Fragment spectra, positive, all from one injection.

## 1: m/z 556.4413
ions = [(57.0689, 148, "C4H9+"), (72.0884, 146), (83.0831, 115), (89.0599, 1000, "C4H9O2+"), (117.0878, 148), (133.0860, 582, "C6H13O3+"), (177.1102, 132), (184.0732, 28), (185.0780, 64), (217.1034, 239), (223.1541, 116, "C10H23O5+"), (223.1816, 10), (265.1658, 37), (301.2710, 83), (327.1992, 138), (371.2242, 87), (373.2355, 19), (421.8484, 91), (446.8401, 48), (495.3786, 66), (498.0616, 177), (512.8137, 154), (524.0652, 151), (539.4095, 96)]
Call: Likely Octaethylene glycol monododecyl ether, CCCCCCCCCCCCOCCOCCOCCOCCOCCOCCOCCOCCO or a close isomer (C28H58O9, [M+NH4]+). Retention 1.9 min.
Chance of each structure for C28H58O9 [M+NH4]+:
  Octaethylene glycol monododecyl ether, CCCCCCCCCCCCOCCOCCOCCOCCOCCOCCOCCOCCO 74%
  other 26%

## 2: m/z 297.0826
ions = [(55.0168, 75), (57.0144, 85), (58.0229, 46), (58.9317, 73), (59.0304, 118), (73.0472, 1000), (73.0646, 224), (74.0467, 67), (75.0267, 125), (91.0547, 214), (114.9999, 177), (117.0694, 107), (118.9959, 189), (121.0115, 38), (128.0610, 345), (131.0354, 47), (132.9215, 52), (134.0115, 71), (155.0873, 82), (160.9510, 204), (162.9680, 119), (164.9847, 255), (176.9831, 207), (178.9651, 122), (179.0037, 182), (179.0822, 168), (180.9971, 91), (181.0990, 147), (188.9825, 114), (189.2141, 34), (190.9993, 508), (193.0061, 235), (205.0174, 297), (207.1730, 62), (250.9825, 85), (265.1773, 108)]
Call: Reads as siloxane background ion. A better scan would help confirm this. Retention 1.9 min.

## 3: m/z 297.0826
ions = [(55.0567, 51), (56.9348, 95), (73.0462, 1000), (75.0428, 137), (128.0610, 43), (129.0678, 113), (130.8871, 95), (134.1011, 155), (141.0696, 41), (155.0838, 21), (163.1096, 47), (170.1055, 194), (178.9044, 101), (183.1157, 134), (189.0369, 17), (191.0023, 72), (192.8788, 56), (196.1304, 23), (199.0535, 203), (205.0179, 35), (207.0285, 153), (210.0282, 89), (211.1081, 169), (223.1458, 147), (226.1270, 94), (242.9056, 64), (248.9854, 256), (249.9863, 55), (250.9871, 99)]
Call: Reads as siloxane background ion. A better scan would help confirm this. Retention 2.0 min.

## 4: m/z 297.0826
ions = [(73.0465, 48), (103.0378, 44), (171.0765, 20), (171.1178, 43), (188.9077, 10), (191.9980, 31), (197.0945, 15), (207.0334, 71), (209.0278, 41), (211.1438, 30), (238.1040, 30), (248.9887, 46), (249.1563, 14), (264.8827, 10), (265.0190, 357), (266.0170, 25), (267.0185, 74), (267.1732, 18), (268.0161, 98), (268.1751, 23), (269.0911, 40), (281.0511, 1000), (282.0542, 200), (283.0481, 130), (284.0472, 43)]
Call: Reads as siloxane background ion. Retention 1.9 min.

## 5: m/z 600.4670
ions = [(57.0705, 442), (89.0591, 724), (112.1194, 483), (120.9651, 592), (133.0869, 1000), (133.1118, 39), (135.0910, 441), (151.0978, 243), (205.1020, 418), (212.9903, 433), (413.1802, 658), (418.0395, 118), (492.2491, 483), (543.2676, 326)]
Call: Ion formula C30H66NO10+; adduct and structure open. Retention 1.9 min.

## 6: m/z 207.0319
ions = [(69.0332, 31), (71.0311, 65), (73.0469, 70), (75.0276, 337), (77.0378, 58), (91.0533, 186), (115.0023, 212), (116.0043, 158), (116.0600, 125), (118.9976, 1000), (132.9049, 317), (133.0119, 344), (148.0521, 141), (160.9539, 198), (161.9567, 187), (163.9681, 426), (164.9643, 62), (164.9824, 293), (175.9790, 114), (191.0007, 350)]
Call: Small ions: 115.0023 C4H3O4+, 91.0533 C7H7+, 77.0378 C6H5+. Retention 1.9 min.

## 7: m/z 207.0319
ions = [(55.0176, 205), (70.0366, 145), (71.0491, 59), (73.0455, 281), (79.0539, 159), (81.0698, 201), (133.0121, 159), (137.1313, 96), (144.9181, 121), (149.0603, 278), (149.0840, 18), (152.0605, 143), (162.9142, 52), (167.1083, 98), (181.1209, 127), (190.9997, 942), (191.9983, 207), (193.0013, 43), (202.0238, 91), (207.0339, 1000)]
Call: Small ions: 81.0698 C6H9+, 79.0539 C6H7+, 71.0491 C4H7O+, 55.0176 C3H3O+. Retention 1.9 min.

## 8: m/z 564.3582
ions = [(59.0725, 131), (71.0840, 163), (73.0638, 238, "C4H9O+"), (89.0595, 1000, "C4H9O2+ from *CCOCCO"), (104.1055, 207), (115.0321, 45), (157.1230, 72, "C9H17O2+"), (184.0729, 43), (199.0718, 98), (291.1189, 108), (312.8023, 108), (374.7256, 21), (464.7963, 116)]
Call: Likely dodecaethylene glycol, OCCOCCOCCOCCOCCOCCOCCOCCOCCOCCOCCOCCO (C24H50O13, [M+NH4]+). Retention 1.9 min.
Chance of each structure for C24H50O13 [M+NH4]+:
  dodecaethylene glycol, OCCOCCOCCOCCOCCOCCOCCOCCOCCOCCOCCOCCO 83%
  other 17%

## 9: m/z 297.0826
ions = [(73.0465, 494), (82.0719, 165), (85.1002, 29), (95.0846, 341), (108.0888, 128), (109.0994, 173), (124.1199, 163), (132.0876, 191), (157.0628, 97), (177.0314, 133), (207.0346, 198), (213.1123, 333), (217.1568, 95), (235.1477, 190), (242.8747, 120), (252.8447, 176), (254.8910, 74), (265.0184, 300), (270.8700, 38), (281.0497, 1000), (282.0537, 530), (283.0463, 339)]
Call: Reads as siloxane background ion. A better scan would help confirm this. Retention 2.0 min.

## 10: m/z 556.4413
ions = [(57.0707, 1000, "C4H9+"), (59.0735, 823), (89.0601, 834, "C4H9O2+"), (89.0987, 16), (95.0843, 711), (230.1599, 793), (261.1404, 399), (416.7432, 317)]
Call: Best ion formula, uncertain: C28H62NO9+. Retention 1.9 min.

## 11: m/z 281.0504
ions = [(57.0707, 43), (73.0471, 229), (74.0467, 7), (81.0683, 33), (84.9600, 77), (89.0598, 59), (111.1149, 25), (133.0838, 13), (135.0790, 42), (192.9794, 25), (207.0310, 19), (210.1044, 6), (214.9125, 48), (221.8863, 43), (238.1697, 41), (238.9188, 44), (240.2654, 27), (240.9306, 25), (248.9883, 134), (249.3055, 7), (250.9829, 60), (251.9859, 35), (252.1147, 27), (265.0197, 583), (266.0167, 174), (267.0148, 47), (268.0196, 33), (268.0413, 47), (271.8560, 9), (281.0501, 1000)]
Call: Small ions: 89.0598 C4H9O2+, 57.0707 C4H9+. Retention 1.9 min.

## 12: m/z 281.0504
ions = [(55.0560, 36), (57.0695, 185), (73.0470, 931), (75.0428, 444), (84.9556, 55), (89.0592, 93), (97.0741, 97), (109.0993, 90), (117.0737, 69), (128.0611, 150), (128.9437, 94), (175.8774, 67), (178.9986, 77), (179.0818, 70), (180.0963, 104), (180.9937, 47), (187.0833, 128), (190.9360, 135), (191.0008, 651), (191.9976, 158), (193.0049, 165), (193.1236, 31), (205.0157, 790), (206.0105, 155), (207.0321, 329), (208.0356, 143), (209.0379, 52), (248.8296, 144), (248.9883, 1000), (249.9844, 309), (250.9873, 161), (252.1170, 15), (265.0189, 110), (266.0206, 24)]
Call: Reads as siloxane background ion. Retention 1.9 min.

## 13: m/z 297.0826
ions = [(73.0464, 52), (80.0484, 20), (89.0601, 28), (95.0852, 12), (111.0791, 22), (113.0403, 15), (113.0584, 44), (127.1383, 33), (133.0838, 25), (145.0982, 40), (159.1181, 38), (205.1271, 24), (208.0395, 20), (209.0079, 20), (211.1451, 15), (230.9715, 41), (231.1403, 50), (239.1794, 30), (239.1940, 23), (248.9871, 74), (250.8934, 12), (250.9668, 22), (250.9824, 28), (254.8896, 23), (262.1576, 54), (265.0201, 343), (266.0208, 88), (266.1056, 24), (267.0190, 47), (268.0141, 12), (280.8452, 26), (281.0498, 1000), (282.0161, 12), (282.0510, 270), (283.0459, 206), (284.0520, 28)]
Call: Reads as siloxane background ion. Retention 1.9 min.

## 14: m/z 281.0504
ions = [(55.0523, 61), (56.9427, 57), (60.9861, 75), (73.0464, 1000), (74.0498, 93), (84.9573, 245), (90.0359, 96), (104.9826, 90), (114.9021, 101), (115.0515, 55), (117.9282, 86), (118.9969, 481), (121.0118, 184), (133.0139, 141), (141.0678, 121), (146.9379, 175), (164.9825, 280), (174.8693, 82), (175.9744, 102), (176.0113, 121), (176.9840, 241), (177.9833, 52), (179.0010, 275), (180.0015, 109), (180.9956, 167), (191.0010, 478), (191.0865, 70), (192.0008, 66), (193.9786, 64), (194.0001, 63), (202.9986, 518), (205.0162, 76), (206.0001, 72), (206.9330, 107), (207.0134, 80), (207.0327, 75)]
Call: Reads as siloxane background ion. A better scan would help confirm this. Retention 1.9 min.

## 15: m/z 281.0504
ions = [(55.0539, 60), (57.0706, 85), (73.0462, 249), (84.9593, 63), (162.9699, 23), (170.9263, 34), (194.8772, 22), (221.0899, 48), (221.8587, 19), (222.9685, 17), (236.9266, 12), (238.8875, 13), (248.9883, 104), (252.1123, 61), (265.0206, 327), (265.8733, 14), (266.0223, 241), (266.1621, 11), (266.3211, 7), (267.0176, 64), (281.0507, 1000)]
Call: Small ions: 57.0706 C4H9+, 55.0539 C4H7+. Retention 1.9 min.

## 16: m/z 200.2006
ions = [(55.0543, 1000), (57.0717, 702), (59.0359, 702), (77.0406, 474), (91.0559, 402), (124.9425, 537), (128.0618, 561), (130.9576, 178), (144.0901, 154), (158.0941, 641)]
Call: Ion formula C12H26NO+; adduct and structure open. Some main peaks are unassigned, so the spectrum may be mixed. Retention 2.0 min.

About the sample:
Species: Tunicata
Mass spectrometer: 6545 Q-TOF LC/MS
Preparation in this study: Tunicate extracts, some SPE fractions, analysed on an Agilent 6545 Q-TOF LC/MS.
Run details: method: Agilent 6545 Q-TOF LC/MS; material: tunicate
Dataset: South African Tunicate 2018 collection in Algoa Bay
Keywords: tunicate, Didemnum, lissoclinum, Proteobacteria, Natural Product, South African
